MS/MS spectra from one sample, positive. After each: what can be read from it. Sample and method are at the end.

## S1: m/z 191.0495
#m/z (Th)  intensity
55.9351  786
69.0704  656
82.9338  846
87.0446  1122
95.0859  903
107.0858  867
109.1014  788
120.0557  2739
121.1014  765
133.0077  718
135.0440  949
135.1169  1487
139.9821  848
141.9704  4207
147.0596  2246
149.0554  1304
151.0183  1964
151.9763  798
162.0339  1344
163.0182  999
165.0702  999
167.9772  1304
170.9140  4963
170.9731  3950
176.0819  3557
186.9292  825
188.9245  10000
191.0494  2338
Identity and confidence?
Neutral losses: CO2 to 147.0596. Small ions: 120.0557 C6H6N3+, 87.0446 C4H7O2+, 69.0704 C5H9+. Elutes at 51 s.

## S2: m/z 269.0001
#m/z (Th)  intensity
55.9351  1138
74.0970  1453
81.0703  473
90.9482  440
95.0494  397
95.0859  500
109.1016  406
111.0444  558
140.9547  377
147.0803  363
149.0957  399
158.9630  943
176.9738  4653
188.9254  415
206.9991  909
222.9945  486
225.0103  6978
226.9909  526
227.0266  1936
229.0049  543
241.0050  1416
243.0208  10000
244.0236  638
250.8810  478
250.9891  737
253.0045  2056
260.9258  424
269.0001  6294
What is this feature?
Neutral losses: CO to 241.0050, CO2 to 225.0103. Elutes at 51 s.

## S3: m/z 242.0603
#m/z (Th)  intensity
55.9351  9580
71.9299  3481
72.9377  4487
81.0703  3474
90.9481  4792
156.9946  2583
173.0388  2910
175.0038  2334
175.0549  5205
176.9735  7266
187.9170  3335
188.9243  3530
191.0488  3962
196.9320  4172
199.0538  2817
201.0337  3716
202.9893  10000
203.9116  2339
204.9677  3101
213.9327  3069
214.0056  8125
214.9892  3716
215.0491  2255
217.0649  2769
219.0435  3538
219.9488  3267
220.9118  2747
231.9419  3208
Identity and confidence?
Neutral losses: HCN to 215.0491. Small ions: 81.0703 C6H9+. Elutes at 52 s.

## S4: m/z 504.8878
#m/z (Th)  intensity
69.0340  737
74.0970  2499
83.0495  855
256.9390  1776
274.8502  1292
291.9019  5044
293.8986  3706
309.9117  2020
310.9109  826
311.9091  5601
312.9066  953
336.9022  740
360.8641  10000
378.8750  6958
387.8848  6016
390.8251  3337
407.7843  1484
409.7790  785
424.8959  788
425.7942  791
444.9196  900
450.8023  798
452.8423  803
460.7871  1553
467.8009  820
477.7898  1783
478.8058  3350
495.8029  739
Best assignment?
Likely inorganic or metal-containing ion. Elutes at 52 s.

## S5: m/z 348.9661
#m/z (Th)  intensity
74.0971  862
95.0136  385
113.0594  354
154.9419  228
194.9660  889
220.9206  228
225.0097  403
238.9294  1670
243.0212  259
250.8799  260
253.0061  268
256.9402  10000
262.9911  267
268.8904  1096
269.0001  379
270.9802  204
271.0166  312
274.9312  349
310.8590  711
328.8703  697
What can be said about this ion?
Likely inorganic or metal-containing ion. Elutes at 54 s.

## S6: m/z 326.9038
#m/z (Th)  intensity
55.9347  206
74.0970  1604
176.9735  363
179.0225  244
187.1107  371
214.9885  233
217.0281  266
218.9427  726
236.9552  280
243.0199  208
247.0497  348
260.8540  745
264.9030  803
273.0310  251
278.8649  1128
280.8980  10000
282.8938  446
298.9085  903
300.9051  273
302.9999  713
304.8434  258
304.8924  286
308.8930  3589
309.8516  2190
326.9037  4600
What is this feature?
Likely inorganic or metal-containing ion. Elutes at 55 s.

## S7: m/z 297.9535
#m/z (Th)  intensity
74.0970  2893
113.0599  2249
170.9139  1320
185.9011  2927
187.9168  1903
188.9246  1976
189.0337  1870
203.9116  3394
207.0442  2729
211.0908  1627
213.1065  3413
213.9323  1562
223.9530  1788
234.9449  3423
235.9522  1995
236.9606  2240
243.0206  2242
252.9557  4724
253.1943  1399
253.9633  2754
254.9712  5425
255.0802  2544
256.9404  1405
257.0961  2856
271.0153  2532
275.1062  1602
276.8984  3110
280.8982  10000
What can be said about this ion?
Neutral losses: CO2 to 253.9633, C2H2O3 to 223.9530. Small ions: 74.0970 C4H12N+. Elutes at 58 s.

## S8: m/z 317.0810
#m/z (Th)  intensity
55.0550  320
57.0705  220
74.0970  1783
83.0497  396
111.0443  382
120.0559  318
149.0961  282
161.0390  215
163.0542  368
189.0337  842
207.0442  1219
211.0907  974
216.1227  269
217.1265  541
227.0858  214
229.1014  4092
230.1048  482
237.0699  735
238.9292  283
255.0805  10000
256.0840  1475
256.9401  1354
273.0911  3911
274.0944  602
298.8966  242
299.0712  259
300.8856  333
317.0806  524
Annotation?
Neutral losses: CO2 to 273.0911. Small ions: 74.0970 C4H12N+. Elutes at 58 s.

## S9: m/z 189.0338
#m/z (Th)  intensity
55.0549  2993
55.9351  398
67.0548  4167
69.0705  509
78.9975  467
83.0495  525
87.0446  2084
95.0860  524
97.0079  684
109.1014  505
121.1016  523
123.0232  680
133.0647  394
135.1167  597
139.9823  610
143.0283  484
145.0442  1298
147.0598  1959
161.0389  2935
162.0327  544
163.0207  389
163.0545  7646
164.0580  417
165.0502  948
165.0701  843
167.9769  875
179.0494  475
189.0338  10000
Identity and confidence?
Neutral losses: CO to 161.0389, CO2 to 145.0442. Small ions: 87.0446 C4H7O2+, 83.0495 C5H7O+, 69.0705 C5H9+. Elutes at 58 s.

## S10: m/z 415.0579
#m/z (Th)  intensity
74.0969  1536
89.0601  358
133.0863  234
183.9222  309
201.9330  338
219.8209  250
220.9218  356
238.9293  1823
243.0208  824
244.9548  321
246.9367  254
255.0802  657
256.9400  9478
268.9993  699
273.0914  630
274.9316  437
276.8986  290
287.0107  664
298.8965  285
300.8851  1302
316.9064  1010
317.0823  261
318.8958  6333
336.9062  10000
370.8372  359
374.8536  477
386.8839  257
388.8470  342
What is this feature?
Likely inorganic or metal-containing ion. Elutes at 59 s.

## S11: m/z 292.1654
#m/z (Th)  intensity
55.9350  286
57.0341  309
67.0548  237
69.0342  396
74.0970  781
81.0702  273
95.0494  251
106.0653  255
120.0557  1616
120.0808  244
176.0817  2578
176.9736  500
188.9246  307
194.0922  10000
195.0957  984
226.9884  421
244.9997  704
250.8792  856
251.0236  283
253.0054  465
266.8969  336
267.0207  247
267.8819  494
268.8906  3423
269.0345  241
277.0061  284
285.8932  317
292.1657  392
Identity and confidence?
Main product ions: 194.0922 C9H12N3O2+, 176.0817 C9H10N3O+. Likely formula C15H21N3O3 ([M+H]+, ion C15H22N3O3+). Elutes at 59 s.

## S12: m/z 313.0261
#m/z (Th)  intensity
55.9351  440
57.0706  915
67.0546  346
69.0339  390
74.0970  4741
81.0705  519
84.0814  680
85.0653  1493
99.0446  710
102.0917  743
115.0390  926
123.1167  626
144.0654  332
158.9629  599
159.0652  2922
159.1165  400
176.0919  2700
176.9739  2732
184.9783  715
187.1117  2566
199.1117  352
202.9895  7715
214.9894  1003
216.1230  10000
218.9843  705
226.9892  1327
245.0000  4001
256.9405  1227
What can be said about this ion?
Small ions: 102.0917 C5H12NO+, 99.0446 C5H7O2+, 85.0653 C5H9O+, 81.0705 C6H9+, 74.0970 C4H12N+. Elutes at 59 s.

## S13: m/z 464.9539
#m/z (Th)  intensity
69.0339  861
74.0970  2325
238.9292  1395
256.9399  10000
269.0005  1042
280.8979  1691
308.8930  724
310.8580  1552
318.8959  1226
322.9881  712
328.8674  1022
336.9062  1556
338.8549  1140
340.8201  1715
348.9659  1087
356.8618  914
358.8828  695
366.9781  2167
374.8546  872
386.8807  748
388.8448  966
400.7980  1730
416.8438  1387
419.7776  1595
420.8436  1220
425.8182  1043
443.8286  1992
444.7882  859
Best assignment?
Likely inorganic or metal-containing ion. Elutes at 59 s.

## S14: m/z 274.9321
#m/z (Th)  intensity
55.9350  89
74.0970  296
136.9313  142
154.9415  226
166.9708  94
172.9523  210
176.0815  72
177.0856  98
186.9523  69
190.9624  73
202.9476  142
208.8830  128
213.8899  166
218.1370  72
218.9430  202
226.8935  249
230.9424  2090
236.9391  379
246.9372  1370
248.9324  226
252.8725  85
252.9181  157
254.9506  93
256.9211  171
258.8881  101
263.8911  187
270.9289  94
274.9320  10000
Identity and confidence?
Likely inorganic or metal-containing ion. Elutes at 60 s.

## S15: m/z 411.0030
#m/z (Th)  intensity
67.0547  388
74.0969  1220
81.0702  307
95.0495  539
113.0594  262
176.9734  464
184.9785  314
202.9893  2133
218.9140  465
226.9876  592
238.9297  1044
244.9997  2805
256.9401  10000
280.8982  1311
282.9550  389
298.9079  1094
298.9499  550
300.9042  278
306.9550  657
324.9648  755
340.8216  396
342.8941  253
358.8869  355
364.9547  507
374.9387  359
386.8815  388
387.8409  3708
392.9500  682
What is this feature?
Likely inorganic or metal-containing ion. Elutes at 60 s.

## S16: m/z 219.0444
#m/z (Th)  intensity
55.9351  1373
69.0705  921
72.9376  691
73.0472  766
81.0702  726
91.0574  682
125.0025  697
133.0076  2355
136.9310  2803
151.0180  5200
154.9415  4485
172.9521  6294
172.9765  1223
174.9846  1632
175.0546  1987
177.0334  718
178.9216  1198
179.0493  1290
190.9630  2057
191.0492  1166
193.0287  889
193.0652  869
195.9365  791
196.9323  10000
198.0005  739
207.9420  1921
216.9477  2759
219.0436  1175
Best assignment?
Neutral losses: CO to 191.0492, CO2 to 175.0546. Small ions: 81.0702 C6H9+. Elutes at 64 s.

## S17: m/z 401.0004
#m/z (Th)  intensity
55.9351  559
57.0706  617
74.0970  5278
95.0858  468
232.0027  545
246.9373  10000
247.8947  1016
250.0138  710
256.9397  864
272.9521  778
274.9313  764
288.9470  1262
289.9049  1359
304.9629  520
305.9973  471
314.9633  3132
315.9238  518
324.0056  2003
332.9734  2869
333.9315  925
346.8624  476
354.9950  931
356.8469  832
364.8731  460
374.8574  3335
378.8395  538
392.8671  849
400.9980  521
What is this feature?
Likely inorganic or metal-containing ion. Elutes at 65 s.

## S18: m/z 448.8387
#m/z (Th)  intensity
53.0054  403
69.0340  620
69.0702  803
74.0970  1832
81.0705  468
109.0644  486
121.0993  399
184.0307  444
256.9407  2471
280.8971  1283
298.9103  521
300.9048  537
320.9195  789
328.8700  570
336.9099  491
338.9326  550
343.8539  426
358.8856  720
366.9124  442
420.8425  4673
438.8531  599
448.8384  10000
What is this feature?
Likely inorganic or metal-containing ion. Elutes at 66 s.

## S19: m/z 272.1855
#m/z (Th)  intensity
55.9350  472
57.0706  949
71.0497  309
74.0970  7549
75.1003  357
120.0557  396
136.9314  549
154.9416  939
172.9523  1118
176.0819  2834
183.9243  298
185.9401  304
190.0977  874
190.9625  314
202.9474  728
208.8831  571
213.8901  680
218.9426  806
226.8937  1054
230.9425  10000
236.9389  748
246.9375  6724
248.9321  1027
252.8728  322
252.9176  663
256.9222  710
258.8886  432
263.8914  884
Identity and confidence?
Ion formula C14H26NO4+; adduct and structure open. This scan alone may not settle the call. Some main peaks are unassigned, so the spectrum may be mixed. Elutes at 66 s.

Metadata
Source given for the study: environmental samples
Acquired on: Q Exactive HF
Preparation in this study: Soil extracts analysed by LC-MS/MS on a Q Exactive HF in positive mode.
Method: positive mode LC-MS/MS, Q Exactive HF
Setting: forest
Material: forest soil
Dataset: Tuebingen Forest Soil Meta-Metabolome
